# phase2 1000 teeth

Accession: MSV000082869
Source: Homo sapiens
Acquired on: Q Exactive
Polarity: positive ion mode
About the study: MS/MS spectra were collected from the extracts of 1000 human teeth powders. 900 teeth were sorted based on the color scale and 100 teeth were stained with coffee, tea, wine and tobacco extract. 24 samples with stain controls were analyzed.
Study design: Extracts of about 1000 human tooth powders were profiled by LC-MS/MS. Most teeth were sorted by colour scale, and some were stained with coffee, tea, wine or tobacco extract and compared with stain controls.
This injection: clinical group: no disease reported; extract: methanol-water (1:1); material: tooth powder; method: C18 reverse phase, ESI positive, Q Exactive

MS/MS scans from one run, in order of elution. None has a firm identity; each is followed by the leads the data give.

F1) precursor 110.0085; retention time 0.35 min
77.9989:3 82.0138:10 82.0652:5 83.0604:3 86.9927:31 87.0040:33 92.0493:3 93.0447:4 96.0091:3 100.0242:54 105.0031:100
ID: Likely magnesium adduct ion: MgC3H4NO2+. Confidence 0.96.

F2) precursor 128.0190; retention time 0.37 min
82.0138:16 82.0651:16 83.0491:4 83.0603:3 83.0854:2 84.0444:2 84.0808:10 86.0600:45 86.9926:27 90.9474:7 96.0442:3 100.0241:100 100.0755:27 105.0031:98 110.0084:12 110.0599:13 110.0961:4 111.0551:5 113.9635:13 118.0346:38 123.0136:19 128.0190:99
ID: Likely magnesium adduct ion: MgC3H6NO3+. Confidence 0.67.

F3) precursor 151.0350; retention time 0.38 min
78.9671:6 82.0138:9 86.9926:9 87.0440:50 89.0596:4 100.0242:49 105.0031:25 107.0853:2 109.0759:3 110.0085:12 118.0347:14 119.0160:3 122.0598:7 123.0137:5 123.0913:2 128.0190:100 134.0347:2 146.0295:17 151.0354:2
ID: Likely magnesium adduct ion: MgC5H7N2O2+. This scan alone may not settle the call. Confidence 0.77.

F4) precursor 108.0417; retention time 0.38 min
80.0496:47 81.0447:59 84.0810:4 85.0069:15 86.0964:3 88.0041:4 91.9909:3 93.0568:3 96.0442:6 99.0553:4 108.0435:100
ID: No confident match or formula.

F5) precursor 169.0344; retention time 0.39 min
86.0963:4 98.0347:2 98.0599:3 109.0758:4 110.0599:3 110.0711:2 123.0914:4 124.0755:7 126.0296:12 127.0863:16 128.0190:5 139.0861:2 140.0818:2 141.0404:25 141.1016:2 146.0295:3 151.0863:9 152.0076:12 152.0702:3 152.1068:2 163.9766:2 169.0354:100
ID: [M+H]+ of C5H4N4O3; a weak lead is Uric acid, O=c1[nH]c(=O)c2[nH]c(O)nc2[nH]1 or something close to it.

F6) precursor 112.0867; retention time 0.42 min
78.0339:2 83.0604:3[C4H7N2+ loss of CH3N] 84.0444:2 84.0808:3 88.9524:1 95.0602:63[C5H7N2+ loss of NH3] 96.0442:16 107.0007:2 112.0867:100[C5H10N3+ (precursor)]
ID: Likely Histamine, NCCc1c[nH]cn1 (C5H9N3, [M+H]+). Confidence 0.81.
Possible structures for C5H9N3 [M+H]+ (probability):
- Histamine, NCCc1c[nH]cn1 (81%)
- not listed (19%)

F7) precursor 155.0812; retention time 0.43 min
82.0651:6[C5H8N+ loss of C2H3NO2] 84.0808:1[C5H10N+ loss of C2HNO2] 90.9475:2 98.0600:1[C5H8NO+ loss of C2H3NO] 98.9840:8 99.0915:5[C5H11N2+ loss of C2O2] 109.0758:1[C6H9N2+ loss of CH2O2] 110.0599:3[C6H8NO+ loss of CH3NO] 110.0710:2 110.0963:1 112.0869:1 113.0708:2[C5H9N2O+ loss of C2H2O] 113.9635:11 123.0549:1[C6H7N2O+ loss of CH4O] 127.0863:16[C6H11N2O+ loss of CO] 128.0704:1[C6H10NO2+ loss of HCN] 131.9739:5 137.0704:3[C7H9N2O+ loss of H2O] 137.1067:1 138.0547:2[C7H8NO2+ loss of NH3] 138.0913:2 155.0812:100[C7H11N2O2+ (precursor)]
ID: [M+H]+ of C7H10N2O2; probably Cyclo-prolylglycine, O=C1NCC(=O)N2CCCC12 or a near isomer. Confidence 0.71.
Possible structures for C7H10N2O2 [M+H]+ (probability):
- Cyclo-prolylglycine, O=C1NCC(=O)N2CCCC12 (71%)
- 3-propan-2-ylidenepiperazine-2,5-dione, CC(C)=C1NC(=O)CNC1=O (5%)
- not listed (24%)

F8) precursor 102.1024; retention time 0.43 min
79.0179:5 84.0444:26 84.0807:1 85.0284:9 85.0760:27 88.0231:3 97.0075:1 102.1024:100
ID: Likely formula C4H11N3 ([M+H]+, ion C4H12N3+).
